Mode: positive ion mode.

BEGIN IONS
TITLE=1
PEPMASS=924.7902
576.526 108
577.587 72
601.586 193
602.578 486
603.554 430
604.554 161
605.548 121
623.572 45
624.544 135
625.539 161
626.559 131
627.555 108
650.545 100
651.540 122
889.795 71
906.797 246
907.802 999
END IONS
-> Ion formula C59H104NO6+; adduct and structure open. The selected precursor is its M+2 isotope peak. It comes off at 27.2 min.

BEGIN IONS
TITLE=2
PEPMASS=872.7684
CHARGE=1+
261.188 43
549.580 75
551.606 100
573.505 292
575.490 410 C36H65NO4+•
577.520 720 C37H69O4+
599.493 612 C38H65NO4+•
601.536 80
837.730 128 C55H97O5+ loss of H2O + NH3
855.755 999
END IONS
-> Tentative composition C55H102NO6+. Class: Glycerolipids. Confidence 0.83. It comes off at 27.5 min.

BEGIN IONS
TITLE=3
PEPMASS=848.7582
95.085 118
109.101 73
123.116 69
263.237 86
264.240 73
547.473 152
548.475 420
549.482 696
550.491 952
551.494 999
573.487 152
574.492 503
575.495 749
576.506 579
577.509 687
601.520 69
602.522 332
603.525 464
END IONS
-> Ion formula C53H100NO6+; adduct and structure open. The selected precursor is its M+2 isotope peak. It comes off at 27.2 min.

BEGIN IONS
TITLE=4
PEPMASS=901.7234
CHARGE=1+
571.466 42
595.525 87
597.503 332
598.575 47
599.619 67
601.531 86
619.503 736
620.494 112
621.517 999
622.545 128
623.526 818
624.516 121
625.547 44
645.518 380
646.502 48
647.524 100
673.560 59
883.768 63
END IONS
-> Tentative composition C57H98NaO6+. A better scan would help confirm this. It comes off at 27.0 min.

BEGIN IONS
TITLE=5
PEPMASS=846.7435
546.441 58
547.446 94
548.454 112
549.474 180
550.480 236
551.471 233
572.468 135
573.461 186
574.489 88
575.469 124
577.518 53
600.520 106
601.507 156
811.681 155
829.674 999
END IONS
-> Ion formula C53H98NO6+; adduct and structure open. The selected precursor is its M+2 isotope peak. It comes off at 26.9 min.

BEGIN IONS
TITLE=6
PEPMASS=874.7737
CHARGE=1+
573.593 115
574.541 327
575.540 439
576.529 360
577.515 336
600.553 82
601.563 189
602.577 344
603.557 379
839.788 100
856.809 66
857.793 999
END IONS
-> Tentative composition C55H102NO6+. The selected precursor is its M+2 isotope peak. It comes off at 27.2 min.

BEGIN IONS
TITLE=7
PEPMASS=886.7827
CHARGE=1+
587.501 615 C38H67O4+
589.483 712 C37H65O5+
591.497 52 C37H67O5+
599.481 278
601.507 612 C38H67NO4+•
851.734 95
869.763 999 C56H101O6+ loss of NH3
END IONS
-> Tentative composition C56H104NO6+. A better scan would help confirm this. Confidence 0.85. It comes off at 27.5 min.

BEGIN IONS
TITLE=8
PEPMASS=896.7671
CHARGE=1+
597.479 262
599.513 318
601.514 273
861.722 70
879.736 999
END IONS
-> Tentative composition C57H102NO6+. It comes off at 27.0 min.

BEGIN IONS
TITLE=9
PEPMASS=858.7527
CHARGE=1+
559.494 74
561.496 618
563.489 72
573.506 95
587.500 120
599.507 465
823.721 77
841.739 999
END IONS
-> Ion formula C54H100NO6+; adduct and structure open. A better scan would help confirm this. It comes off at 27.0 min.

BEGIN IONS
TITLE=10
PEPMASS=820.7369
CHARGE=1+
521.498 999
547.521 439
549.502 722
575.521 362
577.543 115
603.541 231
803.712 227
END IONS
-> Tentative composition C51H98NO6+. It comes off at 27.1 min.

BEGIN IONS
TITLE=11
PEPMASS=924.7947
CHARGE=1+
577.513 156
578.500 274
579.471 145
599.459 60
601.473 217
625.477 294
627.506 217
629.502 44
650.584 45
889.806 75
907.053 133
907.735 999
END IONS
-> Tentative composition C59H106NO6+. A better scan would help confirm this. Much of the strong signal is not assigned to this ion. It comes off at 27.4 min.

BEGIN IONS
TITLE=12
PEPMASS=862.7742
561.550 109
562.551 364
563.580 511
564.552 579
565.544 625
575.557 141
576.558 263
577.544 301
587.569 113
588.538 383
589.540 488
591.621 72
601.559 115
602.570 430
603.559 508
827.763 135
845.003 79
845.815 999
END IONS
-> Tentative composition C54H102NO6+. The selected precursor is its M+2 isotope peak. It comes off at 27.5 min.

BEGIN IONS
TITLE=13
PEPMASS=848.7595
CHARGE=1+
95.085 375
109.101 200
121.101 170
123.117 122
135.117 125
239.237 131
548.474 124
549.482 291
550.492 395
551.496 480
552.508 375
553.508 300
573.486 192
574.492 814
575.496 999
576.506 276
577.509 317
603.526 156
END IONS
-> Ion formula C53H100NO6+; adduct and structure open. The selected precursor is its M+2 isotope peak. It comes off at 27.3 min.

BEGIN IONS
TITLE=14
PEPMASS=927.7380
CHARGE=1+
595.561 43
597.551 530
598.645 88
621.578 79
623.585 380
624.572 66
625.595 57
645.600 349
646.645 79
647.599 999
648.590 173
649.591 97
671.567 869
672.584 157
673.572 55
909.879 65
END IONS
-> Ion formula C59H100NaO6+; adduct and structure open. A better scan would help confirm this. It comes off at 27.1 min.

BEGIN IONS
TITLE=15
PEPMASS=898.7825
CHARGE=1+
599.530 470 C39H69NO3+•
601.521 584 C39H69O4+
603.543 84
863.739 63
881.775 999
END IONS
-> Ion formula C57H104NO6+; adduct and structure open. Class: Glycerolipids. Confidence 0.94. It comes off at 27.3 min.

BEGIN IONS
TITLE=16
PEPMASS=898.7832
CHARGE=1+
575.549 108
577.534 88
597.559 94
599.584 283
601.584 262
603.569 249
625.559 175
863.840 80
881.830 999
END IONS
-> Ion formula C57H104NO6+; adduct and structure open. A better scan would help confirm this. It comes off at 27.5 min.

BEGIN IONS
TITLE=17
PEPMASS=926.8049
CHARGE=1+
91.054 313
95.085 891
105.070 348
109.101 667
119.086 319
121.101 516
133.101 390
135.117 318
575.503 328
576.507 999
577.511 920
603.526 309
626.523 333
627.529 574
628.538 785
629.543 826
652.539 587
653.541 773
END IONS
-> Ion formula C59H106NO6+; adduct and structure open. The selected precursor is its M+2 isotope peak. It comes off at 27.5 min.

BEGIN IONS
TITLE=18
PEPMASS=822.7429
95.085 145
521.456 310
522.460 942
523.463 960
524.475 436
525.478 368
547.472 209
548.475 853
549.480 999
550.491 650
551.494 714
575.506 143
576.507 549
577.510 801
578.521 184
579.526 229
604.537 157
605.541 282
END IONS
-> Tentative composition C51H98NO6+. The selected precursor is its M+2 isotope peak. It comes off at 27.2 min.

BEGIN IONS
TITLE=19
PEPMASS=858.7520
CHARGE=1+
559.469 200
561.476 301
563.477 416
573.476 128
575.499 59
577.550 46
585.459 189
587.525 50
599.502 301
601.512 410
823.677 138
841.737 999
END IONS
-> Ion formula C54H100NO6+; adduct and structure open. It comes off at 27.2 min.

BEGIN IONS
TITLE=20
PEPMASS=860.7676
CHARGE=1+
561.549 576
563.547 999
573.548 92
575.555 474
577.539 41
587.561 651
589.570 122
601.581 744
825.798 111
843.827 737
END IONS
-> Ion formula C54H102NO6+; adduct and structure open. A better scan would help confirm this. It comes off at 27.4 min.

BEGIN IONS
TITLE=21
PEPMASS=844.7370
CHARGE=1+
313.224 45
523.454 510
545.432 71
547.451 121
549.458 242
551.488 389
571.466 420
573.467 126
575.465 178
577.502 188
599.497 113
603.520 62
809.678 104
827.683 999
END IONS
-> Ion formula C53H98NO6+; adduct and structure open. Much of the strong signal is not assigned to this ion. It comes off at 27.0 min.

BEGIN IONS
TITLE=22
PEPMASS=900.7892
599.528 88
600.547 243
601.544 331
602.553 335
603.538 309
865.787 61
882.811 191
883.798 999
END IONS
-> Tentative composition C57H104NO6+. The selected precursor is its M+2 isotope peak. It comes off at 27.3 min.

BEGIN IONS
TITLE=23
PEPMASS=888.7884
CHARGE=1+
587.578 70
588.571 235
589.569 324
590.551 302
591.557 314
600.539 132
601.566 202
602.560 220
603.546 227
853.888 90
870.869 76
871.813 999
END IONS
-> Ion formula C56H104NO6+; adduct and structure open. The selected precursor is its M+2 isotope peak. It comes off at 27.5 min.

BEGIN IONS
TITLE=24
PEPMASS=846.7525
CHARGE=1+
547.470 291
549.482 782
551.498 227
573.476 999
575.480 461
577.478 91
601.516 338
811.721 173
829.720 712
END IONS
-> Ion formula C53H100NO6+; adduct and structure open. A better scan would help confirm this. It comes off at 27.3 min.

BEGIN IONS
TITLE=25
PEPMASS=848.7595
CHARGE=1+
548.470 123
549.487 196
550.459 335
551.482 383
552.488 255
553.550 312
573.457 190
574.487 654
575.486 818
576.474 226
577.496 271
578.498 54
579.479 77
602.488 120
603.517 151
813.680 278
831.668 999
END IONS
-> Ion formula C53H100NO6+; adduct and structure open. The selected precursor is its M+2 isotope peak. It comes off at 27.4 min.

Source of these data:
Sample origin: Homo sapiens
Acquired on: LTQ Velos ETD
Method: LC-MS/MS lipidomics positive mode
Clinical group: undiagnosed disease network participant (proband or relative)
Material: blood plasma
Data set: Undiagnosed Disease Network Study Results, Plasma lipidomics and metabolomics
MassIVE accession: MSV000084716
